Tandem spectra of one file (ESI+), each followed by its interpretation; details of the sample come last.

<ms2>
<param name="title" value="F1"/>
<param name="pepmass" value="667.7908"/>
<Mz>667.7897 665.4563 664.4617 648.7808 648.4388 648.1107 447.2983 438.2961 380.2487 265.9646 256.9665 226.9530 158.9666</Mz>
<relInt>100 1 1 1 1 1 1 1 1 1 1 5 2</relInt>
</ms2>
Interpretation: Reads as inorganic or metal-containing ion. RT = 11.2 min

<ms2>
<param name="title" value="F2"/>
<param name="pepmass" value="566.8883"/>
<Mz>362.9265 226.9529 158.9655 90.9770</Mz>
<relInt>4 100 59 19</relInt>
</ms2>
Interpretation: Reads as inorganic or metal-containing ion. RT = 11.2 min

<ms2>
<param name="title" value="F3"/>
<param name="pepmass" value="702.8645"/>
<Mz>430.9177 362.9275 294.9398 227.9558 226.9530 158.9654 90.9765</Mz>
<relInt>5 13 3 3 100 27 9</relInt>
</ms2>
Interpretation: Reads as salt cluster ion (C7H14O21P2Na9+). RT = 11.3 min

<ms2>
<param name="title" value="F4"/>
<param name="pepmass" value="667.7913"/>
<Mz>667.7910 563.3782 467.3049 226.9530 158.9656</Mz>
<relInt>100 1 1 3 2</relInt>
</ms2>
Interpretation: Reads as inorganic or metal-containing ion. This scan alone may not settle the call. RT = 11.3 min

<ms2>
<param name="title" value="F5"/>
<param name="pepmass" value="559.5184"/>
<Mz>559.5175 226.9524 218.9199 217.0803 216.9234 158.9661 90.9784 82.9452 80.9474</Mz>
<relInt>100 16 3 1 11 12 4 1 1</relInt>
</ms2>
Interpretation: Reads as inorganic or metal-containing ion. RT = 11.4 min

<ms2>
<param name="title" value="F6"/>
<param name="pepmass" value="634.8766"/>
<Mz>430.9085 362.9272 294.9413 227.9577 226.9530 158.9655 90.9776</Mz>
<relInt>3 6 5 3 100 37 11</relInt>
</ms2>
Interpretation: Reads as inorganic or metal-containing ion. RT = 11.4 min

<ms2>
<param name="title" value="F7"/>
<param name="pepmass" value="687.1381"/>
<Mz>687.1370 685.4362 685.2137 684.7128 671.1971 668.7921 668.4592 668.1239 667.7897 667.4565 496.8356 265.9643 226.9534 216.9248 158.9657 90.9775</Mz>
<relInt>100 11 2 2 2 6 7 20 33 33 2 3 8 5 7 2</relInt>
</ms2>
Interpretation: Reads as inorganic or metal-containing ion. This scan alone may not settle the call. RT = 11.5 min

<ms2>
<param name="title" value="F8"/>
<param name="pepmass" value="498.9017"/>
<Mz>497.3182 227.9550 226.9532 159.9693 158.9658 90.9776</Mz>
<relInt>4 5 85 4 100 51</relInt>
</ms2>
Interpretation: Reads as salt cluster ion (C7H3O10F6Na6+). RT = 11.5 min

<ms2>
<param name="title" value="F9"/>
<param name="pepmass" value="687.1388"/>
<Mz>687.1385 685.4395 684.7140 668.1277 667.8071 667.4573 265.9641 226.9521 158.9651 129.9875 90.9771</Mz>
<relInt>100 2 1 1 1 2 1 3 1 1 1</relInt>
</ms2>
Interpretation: Reads as inorganic or metal-containing ion. This scan alone may not settle the call. RT = 11.5 min

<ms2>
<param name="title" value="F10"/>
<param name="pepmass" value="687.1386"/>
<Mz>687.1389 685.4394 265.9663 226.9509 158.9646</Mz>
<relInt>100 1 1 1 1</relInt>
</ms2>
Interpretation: Reads as inorganic or metal-containing ion. RT = 11.6 min

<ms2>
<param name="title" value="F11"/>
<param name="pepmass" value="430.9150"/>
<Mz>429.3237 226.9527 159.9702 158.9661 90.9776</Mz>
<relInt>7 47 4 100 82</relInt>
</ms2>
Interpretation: Reads as inorganic or metal-containing ion. RT = 11.7 min

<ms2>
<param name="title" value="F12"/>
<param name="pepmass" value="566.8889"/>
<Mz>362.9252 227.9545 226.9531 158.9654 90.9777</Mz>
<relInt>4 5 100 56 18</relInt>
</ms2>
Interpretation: Reads as inorganic or metal-containing ion. RT = 11.8 min

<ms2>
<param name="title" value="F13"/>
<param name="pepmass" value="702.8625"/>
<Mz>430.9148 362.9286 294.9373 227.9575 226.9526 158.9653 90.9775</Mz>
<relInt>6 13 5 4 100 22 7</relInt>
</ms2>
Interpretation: Reads as salt cluster ion (C7H14O21P2Na9+). RT = 11.8 min

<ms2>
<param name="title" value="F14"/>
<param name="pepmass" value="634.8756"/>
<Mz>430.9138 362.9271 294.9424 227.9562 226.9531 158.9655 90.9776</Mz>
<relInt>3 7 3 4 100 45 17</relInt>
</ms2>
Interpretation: Reads as inorganic or metal-containing ion. RT = 11.9 min

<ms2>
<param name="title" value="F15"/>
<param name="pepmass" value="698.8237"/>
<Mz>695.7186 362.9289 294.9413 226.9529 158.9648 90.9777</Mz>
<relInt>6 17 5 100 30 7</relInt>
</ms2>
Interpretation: Reads as inorganic or metal-containing ion. RT = 12.0 min

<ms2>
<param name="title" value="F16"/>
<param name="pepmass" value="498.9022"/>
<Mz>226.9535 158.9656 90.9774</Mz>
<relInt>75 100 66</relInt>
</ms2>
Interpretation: Reads as salt cluster ion (C7H3O10F6Na6+). RT = 12.1 min

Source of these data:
Organism or sample type: Homo sapiens
Mass spectrometer: impact
Study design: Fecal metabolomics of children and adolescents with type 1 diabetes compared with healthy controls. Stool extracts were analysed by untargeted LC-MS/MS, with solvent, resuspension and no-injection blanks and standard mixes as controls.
Run details: method: C18 reverse phase, positive ESI, Bruker Maxis Impact; clinical group: healthy; extract: methanol-water (1:1); material: feces
Dataset: SEED Grants - - Fecal
